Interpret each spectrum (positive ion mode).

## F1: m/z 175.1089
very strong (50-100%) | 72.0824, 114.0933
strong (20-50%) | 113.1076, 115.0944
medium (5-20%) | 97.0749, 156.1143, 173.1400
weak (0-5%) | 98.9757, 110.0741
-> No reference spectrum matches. No confident formula. Small ions: 113.1076 C6H13N2+. Eluted at 21 s.

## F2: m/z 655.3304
very strong (50-100%) | 231.1345 [C10H19N2O4+], 558.2759, 655.3289 [precursor]
strong (20-50%) | 142.0499 [C6H8NO3+], 559.2756
medium (5-20%) | 86.0613 [C4H8NO+], 114.0554 [C5H8NO2+], 211.1078 [C10H15N2O3+], 227.1039, 228.1044, 232.1354, 328.1486, 332.1798 [C9H26N5O8+], 425.2050, 445.2289 [C19H33N4O8+], 459.2177, 560.2784, 622.0299
-> Likely formula C29H46N6O11 ([M+H]+, ion C29H47N6O11+). Class: Carboxylic acids and derivatives. Eluted at 96 s.
Ranked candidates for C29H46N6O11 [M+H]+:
- CC(C)C(NC(=O)C1CC(O)CN1C(=O)C(NC(=O)C1CC(O)CN1C(=O)C1CC(O)CN1C(=O)C1CCCN1)C(C)O)C(=O)O (in silico) 0.16
- other 0.84

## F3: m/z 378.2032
very strong (50-100%) | 136.0766 [C8H10NO+]
strong (20-50%) | 116.0702 [C5H10NO2+], 148.1131 [C10H14N+], 175.1192
medium (5-20%) | 70.0661 [C4H8N+], 72.0828, 84.0459, 84.0823, 110.0722 [C5H8N3+], 120.0803 [C8H10N+], 122.0954, 137.0813, 165.1397 [C10H17N2+], 183.1162, 195.0846, 230.1161, 235.1471, 322.1837
-> Tentatively Tyr-Val-Pro, CC(C)C(NC(=O)C(N)Cc1ccc(O)cc1)C(=O)N1CCCC1C(=O)O or a related isomer (C19H27N3O5, [M+H]+). Class: Carboxylic acids and derivatives. Eluted at 154 s.
Ranked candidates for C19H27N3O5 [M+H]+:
- Tyr-Val-Pro, CC(C)C(NC(=O)C(N)Cc1ccc(O)cc1)C(=O)N1CCCC1C(=O)O 0.37
- Val-Tyr-Pro, CC(C)C(N)C(=O)NC(Cc1ccc(O)cc1)C(=O)N1CCCC1C(=O)O 0.30
- other 0.33

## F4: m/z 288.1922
very strong (50-100%) | 129.1027 [C6H13N2O+]
strong (20-50%) | 72.0813 [C4H10N+], 86.0967 [C5H12N+], 143.1191 [C7H15N2O+]
medium (5-20%) | 110.0729, 116.0725, 118.0856 [C5H12NO2+], 130.1053, 136.0767 [C8H10NO+], 157.0950, 231.1696
weak (0-5%) | 120.0787, 132.1015 [C6H14NO2+], 158.1040, 161.0717, 230.0904
-> Likely formula C13H25N3O4 ([M+H]+, ion C13H26N3O4+). A better scan would help confirm this. Eluted at 168 s.
Ranked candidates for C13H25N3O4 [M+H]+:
- Gly-Ile-Val, CCC(C)C(NC(=O)CN)C(=O)NC(C(=O)O)C(C)C 0.08
- Gly-Leu-Val, CC(C)CC(NC(=O)CN)C(=O)NC(C(=O)O)C(C)C 0.05
- Leu-Gly-Val, CC(C)CC(N)C(=O)NCC(=O)NC(C(=O)O)C(C)C 0.03
- other 0.84

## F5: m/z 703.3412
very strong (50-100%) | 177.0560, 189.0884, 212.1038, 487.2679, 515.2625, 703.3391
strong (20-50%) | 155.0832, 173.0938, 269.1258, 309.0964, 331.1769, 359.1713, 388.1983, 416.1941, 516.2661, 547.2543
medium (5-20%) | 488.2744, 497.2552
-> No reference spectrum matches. No confident formula. Eluted at 184 s.

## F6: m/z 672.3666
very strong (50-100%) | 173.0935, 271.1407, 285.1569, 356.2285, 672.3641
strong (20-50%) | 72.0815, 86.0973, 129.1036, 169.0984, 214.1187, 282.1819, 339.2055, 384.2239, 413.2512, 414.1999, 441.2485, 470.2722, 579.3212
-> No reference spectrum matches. No confident formula. Small ions: 86.0973 C5H12N+, 72.0815 C4H10N+. Often a marker: 86.0973 (leucine or isoleucine immonium); isomers are possible. Eluted at 189 s.

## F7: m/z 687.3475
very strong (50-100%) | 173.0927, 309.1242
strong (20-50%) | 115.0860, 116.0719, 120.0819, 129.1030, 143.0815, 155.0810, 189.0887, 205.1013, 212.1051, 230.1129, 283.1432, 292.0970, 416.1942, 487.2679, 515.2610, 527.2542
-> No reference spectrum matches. No confident formula. Small ions: 173.0927 C7H13N2O3+, 143.0815 C6H11N2O2+, 129.1030 C6H13N2O+, 120.0819 C8H10N+. Often a marker: 120.0819 (phenylalanine immonium); isomers are possible. Eluted at 198 s.

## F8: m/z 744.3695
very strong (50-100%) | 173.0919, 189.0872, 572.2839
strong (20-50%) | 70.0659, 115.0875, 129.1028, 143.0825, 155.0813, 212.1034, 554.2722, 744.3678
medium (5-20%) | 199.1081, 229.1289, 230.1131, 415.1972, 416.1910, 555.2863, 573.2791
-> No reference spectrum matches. No confident formula. Small ions: 173.0919 C7H13N2O3+, 129.1028 C6H13N2O+, 115.0875 C5H11N2O+, 70.0659 C4H8N+. Often a marker: 70.0659 (proline immonium); isomers are possible. Eluted at 201 s.

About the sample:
Source: Acinonyx jubatus
Instrument: maXis
Study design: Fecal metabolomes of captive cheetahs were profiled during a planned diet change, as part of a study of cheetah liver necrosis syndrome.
Run details: method: C18 UHPLC, maXis Q-TOF, positive mode; extract: 50% methanol; material: feces; treatment: beef-only diet
Dataset: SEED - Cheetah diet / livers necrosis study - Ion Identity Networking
Keywords: cheetah, liver, diet, food, fecal
Accession: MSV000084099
